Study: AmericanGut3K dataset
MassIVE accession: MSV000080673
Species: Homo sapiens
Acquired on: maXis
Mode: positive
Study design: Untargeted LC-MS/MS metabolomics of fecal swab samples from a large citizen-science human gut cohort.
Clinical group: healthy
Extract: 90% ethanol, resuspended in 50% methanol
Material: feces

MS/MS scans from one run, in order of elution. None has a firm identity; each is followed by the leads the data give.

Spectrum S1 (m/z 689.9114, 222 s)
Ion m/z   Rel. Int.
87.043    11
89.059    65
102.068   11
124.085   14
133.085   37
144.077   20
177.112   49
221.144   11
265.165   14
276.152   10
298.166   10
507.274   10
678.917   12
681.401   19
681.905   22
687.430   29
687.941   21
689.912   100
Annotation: Fragments with one fitting formula: 89.059 C4H9O2+, 87.043 C4H7O2+.

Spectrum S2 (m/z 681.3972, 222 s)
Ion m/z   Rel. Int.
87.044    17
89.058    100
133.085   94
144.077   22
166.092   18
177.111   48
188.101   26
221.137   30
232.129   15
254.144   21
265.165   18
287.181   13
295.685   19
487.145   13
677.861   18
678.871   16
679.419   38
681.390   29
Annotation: Fragments with one fitting formula: 87.044 C4H7O2+.

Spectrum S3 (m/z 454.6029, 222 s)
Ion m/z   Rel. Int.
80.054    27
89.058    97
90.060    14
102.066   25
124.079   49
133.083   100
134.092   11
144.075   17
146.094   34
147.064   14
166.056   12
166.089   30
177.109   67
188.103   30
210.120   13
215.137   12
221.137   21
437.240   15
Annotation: Unassigned.

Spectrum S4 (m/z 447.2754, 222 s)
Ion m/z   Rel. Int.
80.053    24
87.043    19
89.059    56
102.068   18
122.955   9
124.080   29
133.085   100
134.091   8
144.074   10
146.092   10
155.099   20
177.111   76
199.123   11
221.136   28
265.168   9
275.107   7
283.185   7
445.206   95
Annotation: Tentative composition C26H39O6+. A better scan would help confirm this. Estimated probability 0.73.

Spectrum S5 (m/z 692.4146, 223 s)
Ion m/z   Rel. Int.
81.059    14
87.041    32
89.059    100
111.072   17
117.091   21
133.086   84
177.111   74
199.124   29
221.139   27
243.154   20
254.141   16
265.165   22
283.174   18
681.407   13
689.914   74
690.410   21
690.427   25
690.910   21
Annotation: Tentative composition C42H54N5O4+. A better scan would help confirm this. Estimated probability 0.71.
Annotated peaks: 283.174 C13H23N4O3+; 265.165 C13H21N4O2+; 199.124 C13H15N2+; 117.091 C6H13O2+

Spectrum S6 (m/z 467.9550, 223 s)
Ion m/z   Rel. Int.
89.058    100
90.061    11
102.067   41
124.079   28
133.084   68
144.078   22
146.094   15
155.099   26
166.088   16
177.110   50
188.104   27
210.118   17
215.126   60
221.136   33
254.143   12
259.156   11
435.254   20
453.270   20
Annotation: Not annotated.

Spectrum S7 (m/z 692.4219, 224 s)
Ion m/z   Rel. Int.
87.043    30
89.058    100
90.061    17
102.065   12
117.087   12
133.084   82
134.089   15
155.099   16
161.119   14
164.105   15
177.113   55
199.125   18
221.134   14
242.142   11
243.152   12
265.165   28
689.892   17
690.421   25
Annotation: Tentative composition C34H62NO13+. A better scan would help confirm this.

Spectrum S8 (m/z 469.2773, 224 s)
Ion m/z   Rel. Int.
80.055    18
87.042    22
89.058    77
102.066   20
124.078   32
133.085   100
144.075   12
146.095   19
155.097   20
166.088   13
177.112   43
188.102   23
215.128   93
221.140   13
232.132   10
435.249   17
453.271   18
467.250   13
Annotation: Tentative composition C25H41O8+. A better scan would help confirm this.
